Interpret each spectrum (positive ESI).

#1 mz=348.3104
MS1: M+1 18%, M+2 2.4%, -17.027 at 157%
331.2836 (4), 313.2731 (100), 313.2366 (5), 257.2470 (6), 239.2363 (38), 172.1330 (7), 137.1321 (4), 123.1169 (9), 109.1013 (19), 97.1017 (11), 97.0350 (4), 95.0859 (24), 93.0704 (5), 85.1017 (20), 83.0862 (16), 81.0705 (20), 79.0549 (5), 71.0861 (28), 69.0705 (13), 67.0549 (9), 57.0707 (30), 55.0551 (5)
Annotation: Ion formula C19H42NO4+; adduct and structure open. Estimated probability 1.00. RT 643 s. CE 30.
Peak assignments: 172.1330 C9H18NO2+; 137.1321 C10H17+; 123.1169 C9H15+; 109.1013 C8H13+; 97.1017 C7H13+; 95.0859 C7H11+; 93.0704 C7H9+; 85.1017 C6H13+; 83.0862 C6H11+; 81.0705 C6H9+; 79.0549 C6H7+; 71.0861 C5H11+; 69.0705 C5H9+; 67.0549 C5H7+; 57.0707 C4H9+; 55.0551 C4H7+

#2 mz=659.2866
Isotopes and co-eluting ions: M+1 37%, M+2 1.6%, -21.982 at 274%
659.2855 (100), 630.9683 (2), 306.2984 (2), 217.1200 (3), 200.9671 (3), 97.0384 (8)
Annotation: Tentative composition C33H50NaO8P2+. This ion alone may not settle the call. RT 621 s. CE 30.

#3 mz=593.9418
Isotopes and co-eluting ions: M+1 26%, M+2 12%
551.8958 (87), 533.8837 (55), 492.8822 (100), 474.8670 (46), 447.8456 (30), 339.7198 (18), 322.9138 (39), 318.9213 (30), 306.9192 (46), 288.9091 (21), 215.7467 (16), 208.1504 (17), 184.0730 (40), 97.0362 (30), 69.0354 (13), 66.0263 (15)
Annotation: Likely inorganic or metal-containing ion. Estimated probability 0.80. RT 623 s. CE 30.

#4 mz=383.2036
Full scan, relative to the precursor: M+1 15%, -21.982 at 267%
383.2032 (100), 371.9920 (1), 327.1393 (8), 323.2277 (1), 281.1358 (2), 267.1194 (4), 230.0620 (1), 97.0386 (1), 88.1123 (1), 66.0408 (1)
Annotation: Ion formula C18H32NaO7+; adduct and structure open. A better scan would help confirm this. RT 633 s. CE 30.

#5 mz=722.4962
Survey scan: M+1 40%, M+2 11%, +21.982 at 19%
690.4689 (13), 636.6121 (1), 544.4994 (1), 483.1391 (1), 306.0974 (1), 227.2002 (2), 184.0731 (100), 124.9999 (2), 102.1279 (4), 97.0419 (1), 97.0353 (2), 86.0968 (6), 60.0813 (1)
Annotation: Tentatively the lipid PC 29:1;O2 (C37H72NO10P, [M+H]+). Estimated probability 0.51. RT 631 s. CE 30.
Peak assignments: 184.0731 C5H15NO4P+; 86.0968 C5H12N+

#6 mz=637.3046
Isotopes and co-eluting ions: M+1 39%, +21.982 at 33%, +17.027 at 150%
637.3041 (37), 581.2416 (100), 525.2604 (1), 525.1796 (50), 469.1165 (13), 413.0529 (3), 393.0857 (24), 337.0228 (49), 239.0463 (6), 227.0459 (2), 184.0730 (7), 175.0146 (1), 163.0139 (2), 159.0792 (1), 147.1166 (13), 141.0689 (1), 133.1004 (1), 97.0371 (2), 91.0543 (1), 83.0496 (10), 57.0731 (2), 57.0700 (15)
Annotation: Tentative composition C33H51O8P2+. RT 619 s. CE 30.

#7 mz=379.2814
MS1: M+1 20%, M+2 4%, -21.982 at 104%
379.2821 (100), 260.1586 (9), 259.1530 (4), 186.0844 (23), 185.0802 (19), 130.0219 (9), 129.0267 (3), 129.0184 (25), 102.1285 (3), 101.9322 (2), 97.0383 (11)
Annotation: Ion formula C21H40NaO4+; adduct and structure open. This ion alone may not settle the call. RT 640 s. CE 30.

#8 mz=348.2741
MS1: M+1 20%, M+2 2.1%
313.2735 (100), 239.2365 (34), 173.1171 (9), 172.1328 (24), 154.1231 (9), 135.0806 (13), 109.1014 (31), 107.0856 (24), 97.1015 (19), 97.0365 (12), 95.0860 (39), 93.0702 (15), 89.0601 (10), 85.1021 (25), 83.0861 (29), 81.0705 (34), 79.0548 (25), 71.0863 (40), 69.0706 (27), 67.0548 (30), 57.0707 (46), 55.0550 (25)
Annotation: Tentative composition C18H38NO5+. Estimated probability 0.52. RT 630 s. CE 30.
Peak assignments: 173.1171 C9H17O3+; 172.1328 C9H18NO2+; 154.1231 C9H16NO+; 135.0806 C9H11O+; 109.1014 C8H13+; 107.0856 C8H11+; 97.1015 C7H13+; 95.0860 C7H11+; 93.0702 C7H9+; 85.1021 C6H13+; 83.0861 C6H11+; 81.0705 C6H9+; 79.0548 C6H7+; 71.0863 C5H11+; 69.0706 C5H9+; 67.0548 C5H7+; 57.0707 C4H9+; 55.0550 C4H7+

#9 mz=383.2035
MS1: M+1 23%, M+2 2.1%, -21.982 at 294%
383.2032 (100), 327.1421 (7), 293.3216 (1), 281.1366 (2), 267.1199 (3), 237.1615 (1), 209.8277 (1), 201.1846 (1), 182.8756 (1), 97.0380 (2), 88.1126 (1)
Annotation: [M+Na]+ of C18H32O7; a weak lead is Tributyl citrate, CCCCOC(=O)CC(O)(CC(=O)OCCCC)C(=O)OCCCC or something close to it. Estimated probability 0.58. RT 621 s. CE 30.
Structure candidates for C18H32O7 [M+Na]+, most likely first: Tributyl citrate, CCCCOC(=O)CC(O)(CC(=O)OCCCC)C(=O)OCCCC: 0.32; tris(2-methylpropyl) 2-hydroxypropane-1,2,3-tricarboxylate, CC(C)COC(=O)CC(O)(CC(=O)OCC(C)C)C(=O)OCC(C)C: 0.16; other: 0.52
Peak assignments: 383.2032 C18H32NaO7+ precursor; 327.1421 C14H24NaO7+; 281.1366 C13H22NaO5+; 201.1846 C12H25O2+

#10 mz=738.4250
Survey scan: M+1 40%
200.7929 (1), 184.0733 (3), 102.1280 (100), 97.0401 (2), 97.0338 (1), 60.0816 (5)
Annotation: Fragments with one fitting formula: 102.1280 C6H16N+. Candidate ion formulas, none certain: C46H58F2N3OS+ (score 0.19, explains 81%). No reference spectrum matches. RT 620 s. CE 30.

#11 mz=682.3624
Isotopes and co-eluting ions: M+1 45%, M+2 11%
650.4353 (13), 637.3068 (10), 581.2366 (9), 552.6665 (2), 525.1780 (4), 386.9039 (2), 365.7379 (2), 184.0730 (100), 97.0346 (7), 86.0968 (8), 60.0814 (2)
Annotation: Mass differences fit C2H7N to 637.3068. Fragments with one fitting formula: 86.0968 C5H12N+. No confident formula. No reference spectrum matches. RT 621 s. CE 30.

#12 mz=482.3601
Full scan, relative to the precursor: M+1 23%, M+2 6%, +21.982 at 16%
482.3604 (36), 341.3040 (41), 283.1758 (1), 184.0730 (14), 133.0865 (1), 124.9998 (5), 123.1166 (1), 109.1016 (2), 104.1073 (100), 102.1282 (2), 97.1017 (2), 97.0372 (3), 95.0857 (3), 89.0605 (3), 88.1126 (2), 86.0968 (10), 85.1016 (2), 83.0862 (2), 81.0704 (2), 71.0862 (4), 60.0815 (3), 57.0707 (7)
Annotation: Tentatively the lipid LPC O-16:0 (C24H52NO6P, [M+H]+). Estimated probability 0.61. RT 619 s. CE 30.
Peak assignments: 482.3604 C24H53NO6P+ precursor; 184.0730 C5H15NO4P+; 124.9998 C2H6O4P+; 104.1073 C5H14NO+; 86.0968 C5H12N+; 71.0862 C5H11+; 57.0707 C4H9+

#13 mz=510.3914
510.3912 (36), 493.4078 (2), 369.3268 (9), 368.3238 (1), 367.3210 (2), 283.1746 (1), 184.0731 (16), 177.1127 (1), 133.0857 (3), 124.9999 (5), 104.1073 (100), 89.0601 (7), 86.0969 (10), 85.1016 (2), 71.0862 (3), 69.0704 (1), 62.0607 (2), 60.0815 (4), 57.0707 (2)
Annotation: Ion C26H57NO6P+, likely [M+H]+ of C26H56NO6P; structure open. Class: Glycerophospholipids. Estimated probability 0.88. The spectrum may be mixed. RT 639 s. CE 30.
Peak assignments: 510.3912 C26H57NO6P+ precursor; 184.0731 C5H15NO4P+; 124.9999 C2H6O4P+; 104.1073 C5H14NO+; 86.0969 C5H12N+

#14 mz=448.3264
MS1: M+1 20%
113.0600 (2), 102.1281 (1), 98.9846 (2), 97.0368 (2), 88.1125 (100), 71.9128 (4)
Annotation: Fragments with one fitting formula: 88.1125 C5H14N+. Candidate ion formulas, none certain: C23H46NO7+ (score 0.84, explains 73%). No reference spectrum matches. RT 617 s. CE 30.

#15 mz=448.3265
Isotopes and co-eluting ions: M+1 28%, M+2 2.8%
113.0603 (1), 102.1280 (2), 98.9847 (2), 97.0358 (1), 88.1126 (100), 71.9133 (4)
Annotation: Fragments with one fitting formula: 88.1126 C5H14N+. Candidate ion formulas, none certain: C23H46NO7+ (score 0.84, explains 73%). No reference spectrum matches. RT 639 s. CE 30.

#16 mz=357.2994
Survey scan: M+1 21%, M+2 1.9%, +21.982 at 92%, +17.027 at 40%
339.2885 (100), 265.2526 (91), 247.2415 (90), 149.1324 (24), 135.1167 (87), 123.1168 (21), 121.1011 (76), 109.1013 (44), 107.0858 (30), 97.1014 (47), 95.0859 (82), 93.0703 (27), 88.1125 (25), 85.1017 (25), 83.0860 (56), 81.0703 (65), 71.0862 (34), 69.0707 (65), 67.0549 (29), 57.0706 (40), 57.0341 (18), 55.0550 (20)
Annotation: Ion formula C21H41O4+; adduct and structure open. Estimated probability 1.00. RT 638 s. CE 30.
Peak assignments: 265.2526 C18H33O+; 149.1324 C11H17+; 135.1167 C10H15+; 123.1168 C9H15+; 121.1011 C9H13+; 109.1013 C8H13+; 107.0858 C8H11+; 97.1014 C7H13+; 95.0859 C7H11+; 93.0703 C7H9+; 85.1017 C6H13+; 83.0860 C6H11+; 81.0703 C6H9+; 71.0862 C5H11+; 69.0707 C5H9+; 67.0549 C5H7+; 57.0706 C4H9+; 57.0341 C3H5O+; 55.0550 C4H7+

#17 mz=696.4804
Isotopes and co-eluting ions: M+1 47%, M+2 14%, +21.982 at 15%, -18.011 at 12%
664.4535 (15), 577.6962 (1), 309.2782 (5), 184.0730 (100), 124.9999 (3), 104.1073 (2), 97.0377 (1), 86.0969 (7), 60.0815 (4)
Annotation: Tentatively the lipid PC 27:0;O2 (C35H70NO10P, [M+H]+). Estimated probability 0.78. RT 622 s. CE 30.
Peak assignments: 184.0730 C5H15NO4P+; 86.0969 C5H12N+

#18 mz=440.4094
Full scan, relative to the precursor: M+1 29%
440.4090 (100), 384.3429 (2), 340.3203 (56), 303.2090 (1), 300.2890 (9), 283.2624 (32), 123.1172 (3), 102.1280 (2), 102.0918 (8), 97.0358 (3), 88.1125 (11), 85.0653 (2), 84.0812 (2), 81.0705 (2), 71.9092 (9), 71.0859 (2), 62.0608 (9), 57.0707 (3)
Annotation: Ion C27H54NO3+, likely [M+H]+ of C27H53NO3; structure open. RT 640 s. CE 30.

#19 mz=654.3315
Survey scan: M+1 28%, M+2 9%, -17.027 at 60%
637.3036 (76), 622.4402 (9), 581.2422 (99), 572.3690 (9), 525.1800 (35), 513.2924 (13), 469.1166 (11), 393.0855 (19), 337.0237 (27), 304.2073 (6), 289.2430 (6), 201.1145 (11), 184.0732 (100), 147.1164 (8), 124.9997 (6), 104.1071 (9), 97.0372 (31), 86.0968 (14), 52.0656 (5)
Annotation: Tentative composition C33H54NO8P2+. RT 629 s. CE 30.

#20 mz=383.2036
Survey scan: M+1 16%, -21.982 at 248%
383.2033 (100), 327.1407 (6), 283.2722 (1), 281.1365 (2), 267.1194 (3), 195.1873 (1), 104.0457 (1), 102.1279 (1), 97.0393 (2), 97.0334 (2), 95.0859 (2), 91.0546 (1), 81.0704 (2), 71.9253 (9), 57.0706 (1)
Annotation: Tentative composition C18H32NaO7+. A better scan would help confirm this. RT 643 s. CE 30.

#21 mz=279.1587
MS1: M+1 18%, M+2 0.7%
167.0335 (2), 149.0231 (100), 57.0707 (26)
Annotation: Ion C16H23O4+, likely [M+H]+ of C16H22O4; structure open. Estimated probability 1.00. RT 623 s. CE 30.
Structure candidates for C16H22O4 [M+H]+, most likely first: Dibutyl phthalate, CCCCOC(=O)c1ccccc1C(=O)OCCCC: 0.30; Diisobutyl phthalate, CC(C)COC(=O)c1ccccc1C(=O)OCC(C)C: 0.11; other: 0.59
Peak assignments: 149.0231 C8H5O3+; 57.0707 C4H9+

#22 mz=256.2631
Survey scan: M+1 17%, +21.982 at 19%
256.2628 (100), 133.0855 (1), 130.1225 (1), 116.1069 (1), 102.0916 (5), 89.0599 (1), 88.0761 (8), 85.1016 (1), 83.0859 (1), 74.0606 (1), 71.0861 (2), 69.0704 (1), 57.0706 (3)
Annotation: Likely Palmitamide, CCCCCCCCCCCCCCCC(N)=O or a close isomer (C16H33NO, [M+H]+). Estimated probability 0.87. RT 616 s. CE 30.
Structure candidates for C16H33NO [M+H]+, most likely first: Palmitamide, CCCCCCCCCCCCCCCC(N)=O: 0.87; other: 0.13
Peak assignments: 256.2628 C16H34NO+ precursor; 130.1225 C7H16NO+; 116.1069 C6H14NO+; 102.0916 C5H12NO+; 88.0761 C4H10NO+; 85.1016 C6H13+; 83.0859 C6H11+; 74.0606 C3H8NO+; 71.0861 C5H11+; 69.0704 C5H9+; 57.0706 C4H9+

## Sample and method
Species: Mus musculus
Instrument: Thermo Q Exactive Plus Orbitrap
Strain: N2A Piezo1 knockout cell line
Time: 48 hours after transfection
Method: positive ionization, reversed phase lipidomics
Material: Neuro2A cells
Sample: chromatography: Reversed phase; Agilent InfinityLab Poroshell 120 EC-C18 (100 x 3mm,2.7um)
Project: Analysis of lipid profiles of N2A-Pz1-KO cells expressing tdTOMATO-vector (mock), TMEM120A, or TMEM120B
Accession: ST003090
